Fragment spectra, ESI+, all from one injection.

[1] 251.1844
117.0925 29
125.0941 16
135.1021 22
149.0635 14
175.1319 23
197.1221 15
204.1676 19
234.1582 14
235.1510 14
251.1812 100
Losses from the precursor: NH3 to 234.1582. Elutes at 58 s.

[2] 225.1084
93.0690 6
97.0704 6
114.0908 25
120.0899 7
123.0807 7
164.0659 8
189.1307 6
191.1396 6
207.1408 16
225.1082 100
Best ion formula, uncertain: C10H18NaO4+. This scan alone may not settle the call. Elutes at 83 s.

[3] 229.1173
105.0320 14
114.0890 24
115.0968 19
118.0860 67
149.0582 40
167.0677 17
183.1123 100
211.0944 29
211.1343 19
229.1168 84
Best ion formula, uncertain: C10H17N2O4+. Elutes at 86 s.
Candidates for C10H16N2O4 [M+H]+, with the chance of each: Pyroglutamylvaline, CC(C)C(NC(=O)C1CCC(=O)N1)C(=O)O: 0.21 | none of these: 0.79
Peak assignments: 105.0320 C7H5O+ | 118.0860 C5H12NO2+ | 149.0582 C9H9O2+ | 183.1123 C9H15N2O2+ | 229.1168 C10H17N2O4+ precursor

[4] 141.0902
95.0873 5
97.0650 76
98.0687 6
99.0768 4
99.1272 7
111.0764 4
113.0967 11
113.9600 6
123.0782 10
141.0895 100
The ion is C8H13O2+. This scan alone may not settle the call. Elutes at 63 s.
Peak assignments: 97.0650 C6H9O+ | 113.0967 C7H13O+ | 141.0895 C8H13O2+ precursor

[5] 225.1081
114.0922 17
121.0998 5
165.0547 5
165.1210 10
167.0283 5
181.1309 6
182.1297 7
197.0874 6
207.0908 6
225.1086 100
Best ion formula, uncertain: C10H18NaO4+. This scan alone may not settle the call. Elutes at 75 s.

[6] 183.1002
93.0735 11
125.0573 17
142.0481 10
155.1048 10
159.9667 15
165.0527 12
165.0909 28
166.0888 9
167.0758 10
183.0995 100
Best ion formula, uncertain: C10H15O3+. This scan alone may not settle the call. Elutes at 62 s.

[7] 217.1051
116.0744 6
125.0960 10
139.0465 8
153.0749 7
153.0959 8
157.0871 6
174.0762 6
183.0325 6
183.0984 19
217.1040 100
Low-mass fragments fit 125.0960 C8H13O+. Elutes at 54 s.

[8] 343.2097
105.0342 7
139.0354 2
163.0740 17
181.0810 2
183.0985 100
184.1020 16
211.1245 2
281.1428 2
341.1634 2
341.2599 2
Best ion formula, uncertain: C16H32NaO6+. This scan alone may not settle the call. Elutes at 71 s.
Peak assignments: 163.0740 C10H11O2+ | 183.0985 C8H16NaO3+

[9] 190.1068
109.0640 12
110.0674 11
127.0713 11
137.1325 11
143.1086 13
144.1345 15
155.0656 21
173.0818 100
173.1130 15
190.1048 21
The ion is C8H16NO4+. Elutes at 95 s.

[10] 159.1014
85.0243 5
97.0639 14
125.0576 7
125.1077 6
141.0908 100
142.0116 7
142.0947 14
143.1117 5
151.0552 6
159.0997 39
C8H15O3+; most likely C8H14O3 as [M+H]+. No structure assigned. This scan alone may not settle the call. Elutes at 80 s.
Peak assignments: 97.0639 C6H9O+ | 141.0908 C8H13O2+ | 159.0997 C8H15O3+ precursor

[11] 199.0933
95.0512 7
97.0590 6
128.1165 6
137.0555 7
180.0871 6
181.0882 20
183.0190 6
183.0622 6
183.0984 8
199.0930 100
The ion is C8H16NaO4+. This ion alone may not settle the call. Elutes at 49 s.

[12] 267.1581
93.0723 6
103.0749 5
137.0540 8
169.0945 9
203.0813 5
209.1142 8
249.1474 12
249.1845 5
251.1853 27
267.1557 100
Best ion formula, uncertain: C15H23O4+. Elutes at 61 s.

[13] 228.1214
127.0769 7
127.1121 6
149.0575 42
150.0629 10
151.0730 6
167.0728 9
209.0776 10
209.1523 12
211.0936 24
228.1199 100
Best ion formula, uncertain: C11H18NO4+. This scan alone may not settle the call. Elutes at 54 s.

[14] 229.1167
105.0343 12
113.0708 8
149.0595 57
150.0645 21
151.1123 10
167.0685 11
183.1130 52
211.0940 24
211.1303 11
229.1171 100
C10H17N2O4+; most likely C10H16N2O4 as [M+H]+. No structure assigned. This scan alone may not settle the call. Elutes at 68 s.
Candidates for C10H16N2O4 [M+H]+, with the chance of each: Pyroglutamylvaline, CC(C)C(NC(=O)C1CCC(=O)N1)C(=O)O: 0.18 | none of these: 0.82
Peak assignments: 113.0708 C5H9N2O+ | 149.0595 C9H9O2+ | 167.0685 C9H11O3+ | 183.1130 C9H15N2O2+ | 229.1171 C10H17N2O4+ precursor

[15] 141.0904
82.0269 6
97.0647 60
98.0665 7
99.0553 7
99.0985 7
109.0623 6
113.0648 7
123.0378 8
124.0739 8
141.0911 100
The ion is C8H13O2+. This scan alone may not settle the call. Elutes at 51 s.
Peak assignments: 97.0647 C6H9O+ | 141.0911 C8H13O2+ precursor

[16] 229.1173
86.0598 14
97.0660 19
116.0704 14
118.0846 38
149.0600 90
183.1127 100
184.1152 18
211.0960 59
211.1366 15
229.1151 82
C10H17N2O4+; most likely C10H16N2O4 as [M+H]+. No structure assigned. This scan alone may not settle the call. Elutes at 75 s.
Candidates for C10H16N2O4 [M+H]+, with the chance of each: Pyroglutamylvaline, CC(C)C(NC(=O)C1CCC(=O)N1)C(=O)O: 0.17 | none of these: 0.83
Peak assignments: 86.0598 C4H8NO+ | 116.0704 C5H10NO2+ | 118.0846 C5H12NO2+ | 149.0600 C9H9O2+ | 183.1127 C9H15N2O2+ | 229.1151 C10H17N2O4+ precursor

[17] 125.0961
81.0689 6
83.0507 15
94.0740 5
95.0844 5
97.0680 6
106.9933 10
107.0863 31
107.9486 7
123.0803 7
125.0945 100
C8H13O+; most likely C8H12O as [M+H]+. No structure assigned. Elutes at 69 s.

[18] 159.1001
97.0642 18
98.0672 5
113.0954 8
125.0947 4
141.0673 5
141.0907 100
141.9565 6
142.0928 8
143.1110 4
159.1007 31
C8H15O3+; most likely C8H14O3 as [M+H]+. No structure assigned. Elutes at 84 s.
Peak assignments: 97.0642 C6H9O+ | 113.0954 C7H13O+ | 141.0907 C8H13O2+ | 159.1007 C8H15O3+ precursor

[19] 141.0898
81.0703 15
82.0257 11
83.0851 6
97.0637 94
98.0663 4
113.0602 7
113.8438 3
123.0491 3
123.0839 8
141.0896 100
Best ion formula, uncertain: C8H13O2+. The call may need more than this one scan. Elutes at 49 s.
Peak assignments: 81.0703 C6H9+ | 83.0851 C6H11+ | 97.0637 C6H9O+ | 113.0602 C6H9O2+ | 141.0896 C8H13O2+ precursor

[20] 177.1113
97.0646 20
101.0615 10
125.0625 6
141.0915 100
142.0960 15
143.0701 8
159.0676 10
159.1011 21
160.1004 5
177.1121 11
C8H17O4+; most likely C8H16O4 as [M+H]+. No structure assigned. This scan alone may not settle the call. Elutes at 50 s.
Peak assignments: 97.0646 C6H9O+ | 141.0915 C8H13O2+ | 143.0701 C7H11O3+ | 159.1011 C8H15O3+ | 177.1121 C8H17O4+ precursor

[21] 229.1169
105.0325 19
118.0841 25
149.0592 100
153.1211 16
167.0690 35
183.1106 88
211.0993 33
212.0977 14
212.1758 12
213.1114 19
Ranked ion formulas (unconfirmed): C10H17N2O4+, score 0.29. Losses from the precursor: CH2O2 to 183.1106. Elutes at 71 s.

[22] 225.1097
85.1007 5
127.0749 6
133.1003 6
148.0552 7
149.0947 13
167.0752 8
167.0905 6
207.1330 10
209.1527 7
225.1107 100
Low-mass fragments fit 133.1003 C10H13+, 85.1007 C6H13+. Elutes at 67 s.

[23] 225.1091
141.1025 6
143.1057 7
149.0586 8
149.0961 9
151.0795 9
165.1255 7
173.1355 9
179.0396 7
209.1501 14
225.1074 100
Unassigned. Elutes at 70 s.

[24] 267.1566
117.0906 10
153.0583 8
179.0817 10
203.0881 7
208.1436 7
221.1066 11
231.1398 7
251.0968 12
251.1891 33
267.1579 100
Best ion formula, uncertain: C15H23O4+. This scan alone may not settle the call. Elutes at 69 s.

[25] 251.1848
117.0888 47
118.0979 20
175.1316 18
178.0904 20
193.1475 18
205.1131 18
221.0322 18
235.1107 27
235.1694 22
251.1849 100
Low-mass fragments fit 118.0979 C4H12N3O+. Elutes at 64 s.

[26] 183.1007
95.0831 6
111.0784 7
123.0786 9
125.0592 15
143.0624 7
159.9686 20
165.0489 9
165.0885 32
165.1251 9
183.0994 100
C10H15O3+; most likely C10H14O3 as [M+H]+. No structure assigned. Elutes at 58 s.

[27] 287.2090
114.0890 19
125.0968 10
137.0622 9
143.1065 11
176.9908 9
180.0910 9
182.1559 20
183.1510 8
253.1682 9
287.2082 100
Not annotated. Elutes at 87 s.

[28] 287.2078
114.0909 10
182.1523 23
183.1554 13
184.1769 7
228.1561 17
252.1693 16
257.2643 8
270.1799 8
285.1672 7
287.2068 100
Ranked ion formulas (unconfirmed): C13H27N4O3+, score 0.65. If right, neutral C13H26N4O3, [M+H]+. Under C13H27N4O3+: assigned ions: 270.1799 C13H24N3O3+, 252.1693 C13H22N3O2+, 182.1523 C11H20NO+, 114.0909 C6H12NO+. Losses from the precursor: NH3 to 270.1799, H2O + NH3 to 252.1693. Elutes at 91 s.

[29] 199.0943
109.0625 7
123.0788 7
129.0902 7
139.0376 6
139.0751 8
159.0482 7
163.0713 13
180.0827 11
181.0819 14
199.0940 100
The ion is C8H16NaO4+. This ion alone may not settle the call. Elutes at 48 s.

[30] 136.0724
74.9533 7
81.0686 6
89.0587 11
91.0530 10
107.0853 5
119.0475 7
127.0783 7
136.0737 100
Best ion formula, uncertain: C6H11NNaO+. This ion alone may not settle the call. Elutes at 77 s.

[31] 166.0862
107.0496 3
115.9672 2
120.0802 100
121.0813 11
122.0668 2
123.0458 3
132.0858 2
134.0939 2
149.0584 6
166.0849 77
The ion is C9H12NO2+. This scan alone may not settle the call. Elutes at 47 s.
Candidates, with the chance of each: Cinnamic acid, O=C(O)C=Cc1ccccc1 as [M+NH4]+: 0.30 | Phenylalanine, NC(Cc1ccccc1)C(=O)O as [M+H]+: 0.04 | none of these: 0.66
Peak assignments: 120.0802 C8H10N+ | 149.0584 C9H9O2+ | 166.0849 C9H12NO2+ precursor

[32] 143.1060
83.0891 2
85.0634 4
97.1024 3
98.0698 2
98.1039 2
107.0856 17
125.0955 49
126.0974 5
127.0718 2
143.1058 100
C8H15O2+; most likely C8H14O2 as [M+H]+. No structure assigned. This scan alone may not settle the call. Elutes at 90 s.
Candidates for C8H14O2 [M+H]+, with the chance of each: gamma-Octanolactone, CCCCC1CCC(=O)O1: 0.09 | 3,6-Octanedione, CCC(=O)CCC(=O)CC: 0.04 | 6-methylheptane-2,5-dione, CC(=O)CCC(=O)C(C)C: 0.03 | 3-methylheptane-2,6-dione, CC(=O)CCC(C)C(C)=O: 0.03 | 2,5-Octanedione, CCCC(=O)CCC(C)=O: 0.03 | none of these: 0.78
Peak assignments: 85.0634 C5H9O+ | 107.0856 C8H11+ | 125.0955 C8H13O+ | 143.1058 C8H15O2+ precursor

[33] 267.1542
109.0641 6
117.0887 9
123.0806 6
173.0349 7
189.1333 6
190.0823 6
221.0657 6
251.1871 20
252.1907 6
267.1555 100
Low-mass fragments fit 123.0806 C8H11O+. Elutes at 81 s.

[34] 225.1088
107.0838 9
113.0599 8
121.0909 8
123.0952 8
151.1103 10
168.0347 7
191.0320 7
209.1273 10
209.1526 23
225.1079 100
Best ion formula, uncertain: C10H18NaO4+. This scan alone may not settle the call. Elutes at 59 s.

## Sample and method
Source given for the study: Homo sapiens
Acquired on: maXis
Preparation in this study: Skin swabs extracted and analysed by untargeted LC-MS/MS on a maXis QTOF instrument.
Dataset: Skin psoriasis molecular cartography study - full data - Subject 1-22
